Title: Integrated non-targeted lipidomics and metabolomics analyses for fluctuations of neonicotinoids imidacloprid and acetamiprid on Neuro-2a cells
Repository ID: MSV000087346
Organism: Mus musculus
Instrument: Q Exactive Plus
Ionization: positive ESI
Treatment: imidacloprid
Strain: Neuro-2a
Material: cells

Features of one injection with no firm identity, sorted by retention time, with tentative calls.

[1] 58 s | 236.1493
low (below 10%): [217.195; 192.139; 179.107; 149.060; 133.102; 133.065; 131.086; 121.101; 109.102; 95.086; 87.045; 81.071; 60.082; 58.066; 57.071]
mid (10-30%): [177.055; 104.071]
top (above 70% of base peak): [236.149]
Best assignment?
Ion formula probably C10H22NO5+. This spectrum alone may not be enough to confirm it. (p = 0.65).
Possible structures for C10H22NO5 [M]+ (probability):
- COC1OC(C[N+](C)(C)C)C(O)C(O)C1O: 0.10
- COC1OC(CO)C(O)C(O)C1[N+](C)(C)C: 0.07
- C[N+](C)(C)CC(O)CC(=O)OCC(O)CO (in silico): 0.03
- other: 0.80
Peak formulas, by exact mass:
- 236.149 C10H22NO5+ precursor
- 133.065 C9H9O+ (loss of CH13NO4)
- 121.101 C9H13+ (loss of CH9NO5)
- 109.102 C8H13+ (loss of C2H9NO5)
- 104.071 C4H10NO2+ (loss of C6H12O3)
- 95.086 C7H11+ (loss of C3H11NO5)
- 87.045 C4H7O2+ (loss of C6H15NO3)
- 81.071 C6H9+ (loss of C4H13NO5)
- 60.082 C3H10N+ (loss of C7H12O5)
- 58.066 C3H8N+ (loss of C7H14O5)
- 57.071 C4H9+ (loss of C6H13NO5)

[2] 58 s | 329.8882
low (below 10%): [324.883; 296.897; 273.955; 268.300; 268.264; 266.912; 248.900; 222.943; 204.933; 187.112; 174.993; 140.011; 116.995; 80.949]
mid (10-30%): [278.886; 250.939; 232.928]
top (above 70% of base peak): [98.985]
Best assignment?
Reads as inorganic or metal-containing ion. (p = 0.80)

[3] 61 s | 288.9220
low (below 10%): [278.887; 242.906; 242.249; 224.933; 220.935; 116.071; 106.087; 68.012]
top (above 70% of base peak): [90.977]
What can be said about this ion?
Reads as inorganic or metal-containing ion. (p = 0.80)

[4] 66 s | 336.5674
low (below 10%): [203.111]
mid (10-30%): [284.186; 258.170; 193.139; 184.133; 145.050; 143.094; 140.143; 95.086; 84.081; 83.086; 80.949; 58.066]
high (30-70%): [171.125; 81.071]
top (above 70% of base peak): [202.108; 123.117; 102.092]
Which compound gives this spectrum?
Small ions: 102.092 C5H12NO+, 95.086 C7H11+, 84.081 C5H10N+, 83.086 C6H11+, 81.071 C6H9+, 58.066 C3H8N+. No formula scored well. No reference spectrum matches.

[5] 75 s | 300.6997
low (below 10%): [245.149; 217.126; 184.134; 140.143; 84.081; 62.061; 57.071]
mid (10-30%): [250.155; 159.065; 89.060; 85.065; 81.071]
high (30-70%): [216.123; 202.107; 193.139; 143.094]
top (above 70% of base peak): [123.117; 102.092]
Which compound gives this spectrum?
Small ions: 89.060 C4H9O2+, 85.065 C5H9O+, 84.081 C5H10N+, 81.071 C6H9+, 62.061 C2H8NO+, 57.071 C4H9+. No formula scored well. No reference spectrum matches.

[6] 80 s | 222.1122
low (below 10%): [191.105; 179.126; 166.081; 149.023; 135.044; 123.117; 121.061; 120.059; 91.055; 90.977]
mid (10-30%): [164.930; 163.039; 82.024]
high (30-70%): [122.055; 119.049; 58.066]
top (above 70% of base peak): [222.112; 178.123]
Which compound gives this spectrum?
Likely formula C12H15NO3 ([M+H]+, ion C12H16NO3+). (p = 0.84).
Possible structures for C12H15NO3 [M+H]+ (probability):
- benzyl 3-hydroxypyrrolidine-1-carboxylate, O=C(OCc1ccccc1)N1CCC(O)C1: 0.10
- other: 0.90
Peak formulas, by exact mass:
- 222.112 C12H16NO3+ precursor
- 178.123 C11H16NO+ (loss of CO2)
- 163.039 C9H7O3+ (loss of C3H9N)
- 149.023 C8H5O3+ (loss of C4H11N)
- 135.044 C8H7O2+ (loss of C4H9NO)
- 119.049 C8H7O+ (loss of C4H9NO2)
- 91.055 C7H7+ (loss of C5H9NO3)
- 58.066 C3H8N+ (loss of C9H8O3)

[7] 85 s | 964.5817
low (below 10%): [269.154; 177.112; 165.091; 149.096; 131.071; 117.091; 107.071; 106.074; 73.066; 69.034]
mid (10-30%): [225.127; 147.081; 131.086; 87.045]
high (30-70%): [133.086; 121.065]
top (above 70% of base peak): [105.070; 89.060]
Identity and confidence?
Ion formula probably C48H86NO18+. (p = 0.68).
Peak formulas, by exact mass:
- 269.154 C18H21O2+
- 225.127 C16H17O+
- 177.112 C8H17O4+
- 165.091 C10H13O2+
- 149.096 C10H13O+
- 147.081 C10H11O+
- 133.086 C6H13O3+
- 131.086 C10H11+
- 131.071 C6H11O3+
- 121.065 C8H9O+
- 105.070 C8H9+
- 89.060 C4H9O2+
- 87.045 C4H7O2+

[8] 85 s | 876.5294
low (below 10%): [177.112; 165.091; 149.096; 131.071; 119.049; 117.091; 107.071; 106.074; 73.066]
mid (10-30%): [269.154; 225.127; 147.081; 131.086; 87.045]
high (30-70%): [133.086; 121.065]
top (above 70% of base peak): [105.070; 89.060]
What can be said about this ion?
Likely formula C44H74O16 ([M+NH4]+, ion C44H78NO16+). (p = 0.75).
Peak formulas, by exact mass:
- 269.154 C18H21O2+
- 225.127 C16H17O+
- 177.112 C8H17O4+
- 165.091 C10H13O2+
- 149.096 C10H13O+
- 147.081 C10H11O+
- 133.086 C6H13O3+
- 131.086 C10H11+
- 131.071 C6H11O3+
- 121.065 C8H9O+
- 105.070 C8H9+
- 89.060 C4H9O2+
- 87.045 C4H7O2+

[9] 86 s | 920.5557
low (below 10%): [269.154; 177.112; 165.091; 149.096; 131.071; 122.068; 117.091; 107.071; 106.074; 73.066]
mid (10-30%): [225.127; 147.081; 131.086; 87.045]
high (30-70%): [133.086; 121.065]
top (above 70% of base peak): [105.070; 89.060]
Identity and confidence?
Likely formula C46H78O17 ([M+NH4]+, ion C46H82NO17+). (p = 0.78).
Peak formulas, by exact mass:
- 269.154 C18H21O2+
- 225.127 C16H17O+
- 177.112 C8H17O4+
- 165.091 C10H13O2+
- 149.096 C10H13O+
- 147.081 C10H11O+
- 133.086 C6H13O3+
- 131.086 C10H11+
- 131.071 C6H11O3+
- 121.065 C8H9O+
- 105.070 C8H9+
- 89.060 C4H9O2+
- 87.045 C4H7O2+

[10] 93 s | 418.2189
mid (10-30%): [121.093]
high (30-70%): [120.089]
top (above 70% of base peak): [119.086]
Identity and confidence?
Small ions: 119.086 C9H11+. Candidate ion formulas, none certain: C18H32N3O8+ (79% of fragment height). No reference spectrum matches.

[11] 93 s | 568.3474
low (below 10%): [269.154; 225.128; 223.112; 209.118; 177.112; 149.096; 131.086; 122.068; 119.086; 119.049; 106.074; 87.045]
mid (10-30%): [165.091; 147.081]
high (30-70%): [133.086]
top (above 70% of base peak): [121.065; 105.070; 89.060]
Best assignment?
Likely formula C30H46O9 ([M+NH4]+, ion C30H50NO9+). (p = 0.88).
Possible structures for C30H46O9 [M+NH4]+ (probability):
- CC(c1ccccc1)c1ccc(OCCOCCOCCOCCOCCOCCOCCOCCO)cc1 (in silico): 0.10
- other: 0.90
Peak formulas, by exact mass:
- 269.154 C18H21O2+
- 225.128 C16H17O+
- 223.112 C16H15O+
- 177.112 C8H17O4+
- 165.091 C10H13O2+
- 149.096 C10H13O+
- 147.081 C10H11O+
- 133.086 C6H13O3+
- 131.086 C10H11+
- 121.065 C8H9O+
- 119.086 C9H11+
- 119.049 C8H7O+
- 105.070 C8H9+
- 89.060 C4H9O2+
- 87.045 C4H7O2+

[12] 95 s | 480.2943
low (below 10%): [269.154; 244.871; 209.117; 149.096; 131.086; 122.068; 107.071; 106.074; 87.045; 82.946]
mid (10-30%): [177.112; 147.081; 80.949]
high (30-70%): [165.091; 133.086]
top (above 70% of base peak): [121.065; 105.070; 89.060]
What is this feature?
Likely formula C26H38O7 ([M+NH4]+, ion C26H42NO7+). (p = 0.83).
Peak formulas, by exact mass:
- 209.117 C12H17O3+
- 165.091 C10H13O2+
- 149.096 C10H13O+
- 147.081 C10H11O+
- 131.086 C10H11+
- 121.065 C8H9O+
- 107.071 C4H11O3+
- 105.070 C8H9+
- 87.045 C4H7O2+

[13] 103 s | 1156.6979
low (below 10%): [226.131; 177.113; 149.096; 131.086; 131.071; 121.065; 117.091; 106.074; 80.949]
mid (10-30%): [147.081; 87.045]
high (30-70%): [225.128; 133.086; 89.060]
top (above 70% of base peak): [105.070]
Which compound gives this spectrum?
Small ions: 131.086 C10H11+, 105.070 C8H9+, 89.060 C4H9O2+, 87.045 C4H7O2+. No formula scored well. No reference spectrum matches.

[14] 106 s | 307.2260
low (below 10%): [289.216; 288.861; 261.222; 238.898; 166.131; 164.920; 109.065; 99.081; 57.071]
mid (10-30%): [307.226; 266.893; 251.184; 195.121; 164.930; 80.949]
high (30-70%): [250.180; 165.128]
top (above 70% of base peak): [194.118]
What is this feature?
Ion formula probably C19H31O3+. This spectrum alone may not be enough to confirm it. Some main peaks are unassigned, so the spectrum may be mixed.

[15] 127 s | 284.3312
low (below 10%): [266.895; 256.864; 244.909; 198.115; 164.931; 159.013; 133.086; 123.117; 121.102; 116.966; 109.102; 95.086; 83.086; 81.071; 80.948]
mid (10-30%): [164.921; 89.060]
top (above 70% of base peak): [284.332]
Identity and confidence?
Ion formula probably C19H42N+. This spectrum alone may not be enough to confirm it.

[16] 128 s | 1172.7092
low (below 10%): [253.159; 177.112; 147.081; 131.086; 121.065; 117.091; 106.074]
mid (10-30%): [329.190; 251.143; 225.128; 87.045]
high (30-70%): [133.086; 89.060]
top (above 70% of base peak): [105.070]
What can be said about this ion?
Small ions: 131.086 C10H11+, 105.070 C8H9+, 89.060 C4H9O2+, 87.045 C4H7O2+. No formula scored well. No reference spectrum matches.

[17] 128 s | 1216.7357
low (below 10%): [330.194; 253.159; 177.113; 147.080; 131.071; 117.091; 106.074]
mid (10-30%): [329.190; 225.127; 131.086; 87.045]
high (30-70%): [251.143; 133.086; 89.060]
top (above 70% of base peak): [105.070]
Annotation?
Small ions: 131.086 C10H11+, 105.070 C8H9+, 89.060 C4H9O2+, 87.045 C4H7O2+. No formula scored well. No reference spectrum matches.

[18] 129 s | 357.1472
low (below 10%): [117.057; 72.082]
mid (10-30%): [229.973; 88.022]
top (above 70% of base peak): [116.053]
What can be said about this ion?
Candidate ion formulas, none certain: C16H25N2O5S+ (70% of fragment height). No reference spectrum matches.

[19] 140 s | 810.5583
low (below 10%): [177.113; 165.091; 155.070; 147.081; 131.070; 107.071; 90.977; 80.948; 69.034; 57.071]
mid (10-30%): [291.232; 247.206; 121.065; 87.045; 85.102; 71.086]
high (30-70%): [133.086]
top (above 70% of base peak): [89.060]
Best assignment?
Tentatively CCCCCCCCCc1ccc(OCCOCCOCCOCCOCCOCCOCCOCCOCCOCCOCCOCCOCCO)cc1 or a related isomer (C41H76O14, [M+NH4]+). (p = 0.52).
Possible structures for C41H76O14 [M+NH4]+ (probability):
- CCCCCCCCCc1ccc(OCCOCCOCCOCCOCCOCCOCCOCCOCCOCCOCCOCCOCCO)cc1: 0.23
- CCCCCCC(C)(C)c1ccc(OCCOCCOCCOCCOCCOCCOCCOCCOCCOCCOCCOCCOCCO)cc1: 0.05
- CCC(C)CCC(CC)c1ccc(OCCOCCOCCOCCOCCOCCOCCOCCOCCOCCOCCOCCOCCO)cc1: 0.05
- CCCCCC(C)(CC)c1ccc(OCCOCCOCCOCCOCCOCCOCCOCCOCCOCCOCCOCCOCCO)cc1: 0.03
- other: 0.64
Peak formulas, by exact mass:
- 291.232 C19H31O2+
- 247.206 C17H27O+
- 177.113 C8H17O4+
- 165.091 C10H13O2+
- 155.070 C8H11O3+
- 147.081 C10H11O+
- 133.086 C6H13O3+
- 131.070 C6H11O3+
- 121.065 C8H9O+
- 107.071 C4H11O3+
- 89.060 C4H9O2+
- 87.045 C4H7O2+
- 85.102 C6H13+
- 71.086 C5H11+
- 69.034 C4H5O+
- 57.071 C4H9+

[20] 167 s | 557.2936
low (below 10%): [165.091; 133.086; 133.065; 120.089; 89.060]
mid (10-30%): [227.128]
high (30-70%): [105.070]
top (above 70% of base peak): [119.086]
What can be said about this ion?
Small ions: 119.086 C9H11+, 105.070 C8H9+, 89.060 C4H9O2+. No formula scored well. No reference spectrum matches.

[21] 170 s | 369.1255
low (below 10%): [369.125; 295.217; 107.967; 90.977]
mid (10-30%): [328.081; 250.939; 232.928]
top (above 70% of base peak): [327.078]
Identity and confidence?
Likely 2-Isopropylphenyl diphenyl phosphate, CC(C)c1ccccc1OP(=O)(Oc1ccccc1)Oc1ccccc1 or a close isomer (C21H21O4P, [M+H]+). (p = 0.73).
Possible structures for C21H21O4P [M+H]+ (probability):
- 2-Isopropylphenyl diphenyl phosphate, CC(C)c1ccccc1OP(=O)(Oc1ccccc1)Oc1ccccc1: 0.26
- diphenyl (4-propan-2-ylphenyl) phosphate, CC(C)c1ccc(OP(=O)(Oc2ccccc2)Oc2ccccc2)cc1: 0.09
- other: 0.65
Peak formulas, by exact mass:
- 369.125 C21H22O4P+ precursor
- 327.078 C18H16O4P+ (loss of C3H6)

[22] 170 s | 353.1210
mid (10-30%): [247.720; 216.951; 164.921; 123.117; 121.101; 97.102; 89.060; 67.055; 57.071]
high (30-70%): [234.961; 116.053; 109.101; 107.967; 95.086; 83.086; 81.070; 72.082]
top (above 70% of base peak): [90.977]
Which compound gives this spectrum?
Ion formula C15H22NaO8+; adduct and structure open. Some main peaks are unassigned, so the spectrum may be mixed.

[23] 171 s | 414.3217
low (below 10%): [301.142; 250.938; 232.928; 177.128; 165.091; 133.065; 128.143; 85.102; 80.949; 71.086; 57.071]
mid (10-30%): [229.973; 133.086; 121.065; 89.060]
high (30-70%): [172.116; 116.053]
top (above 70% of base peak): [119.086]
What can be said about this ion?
Ion formula probably C23H44NO5+. (p = 0.65).
Peak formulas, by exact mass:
- 177.128 C12H17O+
- 165.091 C10H13O2+
- 133.065 C9H9O+
- 128.143 C8H18N+
- 121.065 C8H9O+
- 119.086 C9H11+
- 85.102 C6H13+
- 71.086 C5H11+
- 57.071 C4H9+

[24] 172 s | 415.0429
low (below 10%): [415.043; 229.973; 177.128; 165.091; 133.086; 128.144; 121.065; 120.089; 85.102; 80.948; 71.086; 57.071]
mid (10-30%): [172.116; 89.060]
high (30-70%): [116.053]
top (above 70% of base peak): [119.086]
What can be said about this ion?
Small ions: 119.086 C9H11+, 89.060 C4H9O2+. No formula scored well. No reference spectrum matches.

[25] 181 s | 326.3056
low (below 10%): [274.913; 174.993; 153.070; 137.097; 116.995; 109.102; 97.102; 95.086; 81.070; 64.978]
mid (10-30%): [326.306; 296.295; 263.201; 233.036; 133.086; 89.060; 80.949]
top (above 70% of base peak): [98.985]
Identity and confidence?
Likely formula C20H36O2 ([M+NH4]+, ion C20H40NO2+). Some main peaks are unassigned, so the spectrum may be mixed.
